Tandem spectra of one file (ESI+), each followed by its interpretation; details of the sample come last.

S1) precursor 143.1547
pico 56.9653 intens. 3; pico 70.0129 intens. 9; pico 72.0811 intens. 21 (C4H10N+ loss of C4H9N); pico 79.0182 intens. 28; pico 84.9599 intens. 81; pico 85.0762 intens. 9 (C4H9N2+ loss of C4H10); pico 86.0967 intens. 2; pico 88.0233 intens. 10; pico 98.0967 intens. 4; pico 100.1123 intens. 80 (C6H14N+ loss of C2H5N); pico 101.1157 intens. 5; pico 102.9705 intens. 11; pico 113.1077 intens. 2; pico 114.1155 intens. 100; pico 115.1188 intens. 8; pico 115.1233 intens. 2; pico 120.0239 intens. 4; pico 120.9812 intens. 4; pico 121.9665 intens. 8; pico 126.1281 intens. 3; pico 143.1547 intens. 15 (C8H19N2+ (precursor))
-> Ion C8H19N2+, likely [M+H]+ of C8H18N2; structure open. (p = 0.75). It comes off at 196 s.

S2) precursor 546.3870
pico 59.0497 intens. 73 (C3H7O+); pico 87.0443 intens. 17 (C4H7O2+); pico 89.0599 intens. 100 (C4H9O2+); pico 90.9767 intens. 6; pico 94.9207 intens. 4; pico 101.0602 intens. 14 (C5H9O2+); pico 103.0755 intens. 43 (C5H11O2+); pico 133.0865 intens. 32 (C6H13O3+); pico 147.1022 intens. 28 (C7H15O3+); pico 161.1177 intens. 5 (C8H17O3+); pico 177.1129 intens. 6 (C8H17O4+); pico 205.1449 intens. 5 (C10H21O4+); pico 260.7594 intens. 5; pico 313.0667 intens. 5; pico 372.9555 intens. 6; pico 383.6685 intens. 4; pico 475.6967 intens. 5
-> Tentative composition C25H56NO11+. Likely class: Organooxygen compounds. (p = 0.61). It comes off at 200 s.
Ranked candidates for C25H52O11 [M+NH4]+: 24% CCCCOCCOCCOCCOCCOCCOCCOCCOCCOCCOCCOC; 76% other

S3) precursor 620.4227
pico 51.0807 intens. 5; pico 59.0497 intens. 19 (C3H7O+); pico 59.0672 intens. 5; pico 68.0374 intens. 6; pico 87.0443 intens. 11 (C4H7O2+); pico 89.0599 intens. 100 (C4H9O2+); pico 103.0756 intens. 12 (C5H11O2+); pico 103.8894 intens. 8; pico 133.0864 intens. 58 (C6H13O3+); pico 133.0907 intens. 10; pico 153.8590 intens. 6; pico 177.1124 intens. 13 (C8H17O4+); pico 277.7584 intens. 8; pico 285.2328 intens. 7; pico 330.8120 intens. 7; pico 337.7766 intens. 8; pico 346.0232 intens. 8; pico 451.3462 intens. 8
-> Ion C28H62NO13+, likely [M+NH4]+ of C28H58O13; structure open. (p = 0.79). It comes off at 197 s.
Ranked candidates for C28H58O13 [M+NH4]+: 10% COCCOCCOCCOCCOCCOCCOCCOCCOCCOCCOCCOCCOC(C)C; 90% other

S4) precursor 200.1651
pico 67.0546 intens. 17 (C5H7+); pico 69.0703 intens. 23 (C5H9+); pico 71.0496 intens. 21 (C4H7O+); pico 81.0701 intens. 51 (C6H9+); pico 85.0650 intens. 38 (C5H9O+); pico 86.0966 intens. 43; pico 88.9687 intens. 11; pico 91.0543 intens. 7 (C7H7+); pico 95.0857 intens. 57 (C7H11+); pico 99.0806 intens. 7 (C6H11O+); pico 100.1122 intens. 7; pico 105.0702 intens. 14 (C8H9+ loss of C3H13NO2); pico 107.9506 intens. 7; pico 114.1156 intens. 15; pico 115.9796 intens. 10; pico 121.1016 intens. 6 (C9H13+ loss of C2H9NO2); pico 123.1172 intens. 13 (C9H15+ loss of C2H7NO2); pico 126.1284 intens. 10; pico 128.1438 intens. 100; pico 128.9513 intens. 58; pico 131.9745 intens. 41; pico 135.9459 intens. 22; pico 141.1392 intens. 13; pico 146.9618 intens. 16; pico 147.1171 intens. 29 (C11H15+ loss of 2 H2O + NH3); pico 149.9850 intens. 8; pico 158.9616 intens. 16; pico 159.9695 intens. 16; pico 165.1276 intens. 18 (C11H17O+ loss of H2O + NH3); pico 170.1782 intens. 14; pico 172.0759 intens. 13; pico 176.9725 intens. 8; pico 177.9566 intens. 8; pico 177.9799 intens. 9; pico 183.1387 intens. 13 (C11H19O2+ loss of NH3); pico 184.0348 intens. 11
-> The ion is C11H22NO2+. This scan alone may not settle the call. (p = 0.92). It comes off at 207 s.

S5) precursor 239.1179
pico 58.0656 intens. 7 (C3H8N+); pico 60.0813 intens. 4; pico 67.8799 intens. 4; pico 73.0388 intens. 3; pico 76.0327 intens. 4; pico 80.0498 intens. 5 (C5H6N+); pico 84.0706 intens. 4; pico 84.9599 intens. 8; pico 89.0597 intens. 7; pico 89.8834 intens. 4; pico 90.9770 intens. 5; pico 91.0544 intens. 4 (C7H7+); pico 100.1123 intens. 10; pico 113.0598 intens. 4; pico 118.0655 intens. 10 (C8H8N+); pico 123.0804 intens. 6 (C8H11O+); pico 135.0444 intens. 7; pico 137.0601 intens. 8; pico 144.8140 intens. 4; pico 146.0605 intens. 38 (C9H8NO+ loss of C6H7N); pico 147.0635 intens. 6; pico 147.0684 intens. 35 (C9H9NO+•); pico 167.1548 intens. 4; pico 170.8409 intens. 4; pico 170.9559 intens. 4; pico 180.0273 intens. 4; pico 181.0498 intens. 5; pico 196.0971 intens. 4; pico 198.0919 intens. 13 (C13H12NO+ loss of C2H3N); pico 211.1234 intens. 6 (C14H15N2+ loss of CO); pico 216.9505 intens. 9; pico 224.0947 intens. 5 (C14H12N2O+•); pico 234.9615 intens. 8; pico 239.1182 intens. 100 (C15H15N2O+ (precursor))
-> Tentative composition C15H15N2O+. This scan alone may not settle the call. (p = 0.88). It comes off at 196 s.

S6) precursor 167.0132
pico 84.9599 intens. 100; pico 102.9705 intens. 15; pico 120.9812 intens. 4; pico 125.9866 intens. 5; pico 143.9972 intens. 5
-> Likely inorganic or metal-containing ion. (p = 0.80). It comes off at 201 s.

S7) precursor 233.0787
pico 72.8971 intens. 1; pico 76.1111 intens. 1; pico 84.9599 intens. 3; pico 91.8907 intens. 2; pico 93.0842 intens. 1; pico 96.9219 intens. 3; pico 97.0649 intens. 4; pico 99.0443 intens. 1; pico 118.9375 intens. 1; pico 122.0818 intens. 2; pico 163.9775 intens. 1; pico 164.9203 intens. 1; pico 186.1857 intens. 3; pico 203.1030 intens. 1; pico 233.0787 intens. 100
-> The ion is C11H14NaO4+. This scan alone may not settle the call. It comes off at 193 s.

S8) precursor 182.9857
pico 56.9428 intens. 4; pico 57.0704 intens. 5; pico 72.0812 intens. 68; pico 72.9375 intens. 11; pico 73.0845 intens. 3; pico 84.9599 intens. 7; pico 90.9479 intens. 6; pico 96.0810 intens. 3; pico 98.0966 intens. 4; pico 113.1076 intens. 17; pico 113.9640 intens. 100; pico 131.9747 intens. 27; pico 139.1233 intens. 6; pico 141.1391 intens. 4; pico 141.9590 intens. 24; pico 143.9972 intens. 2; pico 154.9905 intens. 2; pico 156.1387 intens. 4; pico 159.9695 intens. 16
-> Reads as iron adduct ion (FeC5H7N2O2+). (p = 0.82). It comes off at 208 s.

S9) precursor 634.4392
pico 59.0497 intens. 32 (C3H7O+); pico 72.8846 intens. 6; pico 87.0445 intens. 9 (C4H7O2+); pico 89.0599 intens. 100 (C4H9O2+); pico 91.8912 intens. 11; pico 101.0600 intens. 8 (C5H9O2+); pico 103.0758 intens. 22 (C5H11O2+); pico 112.0779 intens. 7; pico 133.0864 intens. 50 (C6H13O3+); pico 147.1023 intens. 23 (C7H15O3+); pico 177.1130 intens. 7 (C8H17O4+); pico 191.1281 intens. 7 (C9H19O4+); pico 193.8946 intens. 9; pico 206.8438 intens. 6; pico 228.2536 intens. 6; pico 269.1879 intens. 6; pico 375.3159 intens. 6; pico 382.3301 intens. 6; pico 390.9629 intens. 6; pico 421.8311 intens. 6; pico 476.8708 intens. 6
-> Ion C29H64NO13+, likely [M+NH4]+ of C29H60O13; structure open. Likely class: Organooxygen compounds. (p = 0.85). It comes off at 206 s.
Ranked candidates for C29H60O13 [M+NH4]+: 13% CCCCOCCOCCOCCOCCOCCOCCOCCOCCOCCOCCOCCOCCOC; 87% other

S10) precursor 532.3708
pico 59.0498 intens. 22 (C3H7O+); pico 89.0598 intens. 100 (C4H9O2+); pico 90.9767 intens. 7; pico 103.0756 intens. 16 (C5H11O2+); pico 104.0427 intens. 6; pico 133.0864 intens. 59 (C6H13O3+); pico 147.1021 intens. 25 (C7H15O3+); pico 166.0909 intens. 6; pico 183.7898 intens. 7; pico 187.9485 intens. 7; pico 191.1288 intens. 8 (C9H19O4+); pico 196.8120 intens. 8; pico 205.8344 intens. 7; pico 334.2683 intens. 8; pico 462.9399 intens. 9
-> Ion C24H54NO11+, likely [M+NH4]+ of C24H50O11; structure open. Likely class: Organooxygen compounds. (p = 0.86). It comes off at 193 s.
Ranked candidates for C24H50O11 [M+NH4]+: 17% COCCOCCOCCOCCOCCOCCOCCOCCOCCOCCOC(C)C; 83% other

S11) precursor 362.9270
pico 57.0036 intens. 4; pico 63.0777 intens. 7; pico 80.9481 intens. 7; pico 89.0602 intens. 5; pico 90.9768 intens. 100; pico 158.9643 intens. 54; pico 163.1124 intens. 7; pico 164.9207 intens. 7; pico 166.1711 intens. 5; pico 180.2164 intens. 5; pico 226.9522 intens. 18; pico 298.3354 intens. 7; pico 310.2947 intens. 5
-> Reads as salt cluster ion (C5H5O10Na6+). (p = 0.94). It comes off at 198 s.

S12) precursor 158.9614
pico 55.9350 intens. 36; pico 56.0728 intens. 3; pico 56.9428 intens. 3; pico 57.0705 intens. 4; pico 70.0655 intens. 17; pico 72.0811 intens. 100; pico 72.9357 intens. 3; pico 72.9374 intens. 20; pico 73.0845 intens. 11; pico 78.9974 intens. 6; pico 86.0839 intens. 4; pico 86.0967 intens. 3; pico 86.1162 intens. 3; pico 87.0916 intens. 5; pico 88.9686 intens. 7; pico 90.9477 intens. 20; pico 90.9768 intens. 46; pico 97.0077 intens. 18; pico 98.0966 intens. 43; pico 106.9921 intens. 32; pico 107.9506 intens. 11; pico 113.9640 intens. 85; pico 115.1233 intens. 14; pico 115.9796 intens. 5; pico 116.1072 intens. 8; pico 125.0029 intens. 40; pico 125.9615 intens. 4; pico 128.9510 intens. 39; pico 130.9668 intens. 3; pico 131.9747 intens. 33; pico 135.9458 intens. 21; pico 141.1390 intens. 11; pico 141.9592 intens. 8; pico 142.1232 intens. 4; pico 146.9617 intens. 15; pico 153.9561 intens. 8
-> Reads as iron adduct ion (FeC3H5NO3+). (p = 0.96). It comes off at 193 s.

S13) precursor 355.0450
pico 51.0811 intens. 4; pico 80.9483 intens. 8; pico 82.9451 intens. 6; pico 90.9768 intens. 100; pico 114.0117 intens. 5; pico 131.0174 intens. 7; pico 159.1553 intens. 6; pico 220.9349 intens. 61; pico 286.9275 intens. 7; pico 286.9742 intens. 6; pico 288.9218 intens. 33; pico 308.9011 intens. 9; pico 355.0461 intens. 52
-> Likely inorganic or metal-containing ion. (p = 0.80). It comes off at 205 s.

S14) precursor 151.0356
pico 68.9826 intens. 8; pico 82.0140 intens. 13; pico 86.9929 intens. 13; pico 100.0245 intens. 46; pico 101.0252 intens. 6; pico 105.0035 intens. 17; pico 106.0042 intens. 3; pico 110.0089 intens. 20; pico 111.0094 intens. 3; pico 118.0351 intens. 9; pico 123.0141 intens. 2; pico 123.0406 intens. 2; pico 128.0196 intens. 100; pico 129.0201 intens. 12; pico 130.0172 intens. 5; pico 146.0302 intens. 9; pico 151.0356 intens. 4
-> Reads as magnesium adduct ion (MgC5H7N2O2+). (p = 0.79). It comes off at 192 s.

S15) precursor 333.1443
pico 55.0547 intens. 5 (C4H7+); pico 68.0514 intens. 7; pico 80.9480 intens. 8; pico 90.9766 intens. 19; pico 110.8591 intens. 7; pico 112.9339 intens. 7; pico 118.1492 intens. 8; pico 128.9539 intens. 31; pico 135.0033 intens. 14 (C2H3N2O5+); pico 166.1967 intens. 7; pico 226.0742 intens. 16 (C13H10N2O2+•); pico 229.0972 intens. 13 (C13H13N2O2+); pico 241.0975 intens. 82 (C14H13N2O2+ loss of C3H8O3); pico 242.1008 intens. 12; pico 255.1132 intens. 19 (C15H15N2O2+ loss of C2H6O3); pico 283.1080 intens. 100 (C16H15N2O3+ loss of CH6O2); pico 284.1110 intens. 20; pico 301.1185 intens. 36 (C16H17N2O4+ loss of CH4O); pico 308.8891 intens. 7; pico 322.2639 intens. 7; pico 324.0358 intens. 7; pico 328.7604 intens. 7
-> Ion C17H21N2O5+, likely [M+H]+ of C17H20N2O5; structure open. This scan alone may not settle the call. (p = 0.87). It comes off at 194 s.

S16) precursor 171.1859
pico 72.0812 intens. 11 (C4H10N+ loss of C6H13N); pico 86.0966 intens. 6 (C5H12N+ loss of C5H11N); pico 88.9527 intens. 8; pico 89.0711 intens. 2; pico 100.1123 intens. 100 (C6H14N+ loss of C4H9N); pico 101.1157 intens. 6; pico 113.1076 intens. 9 (C6H13N2+ loss of C4H10); pico 128.1437 intens. 5 (C8H18N+ loss of C2H5N); pico 142.1469 intens. 36; pico 143.1502 intens. 4; pico 148.9774 intens. 2; pico 171.1859 intens. 10 (C10H23N2+ (precursor))
-> Ion C10H23N2+, likely [M+H]+ of C10H22N2; structure open. (p = 0.89). It comes off at 207 s.
Ranked candidates for C10H22N2 [M+H]+: 17% N,N,N',N'-tetraethylethene-1,2-diamine, CCN(C=CN(CC)CC)CC; 83% other

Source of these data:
Species: Homo sapiens
MS platform: Q Exactive
Sample: material: serum
Project: U19 T1000 Serum Untargeted Metabolomics
Keywords: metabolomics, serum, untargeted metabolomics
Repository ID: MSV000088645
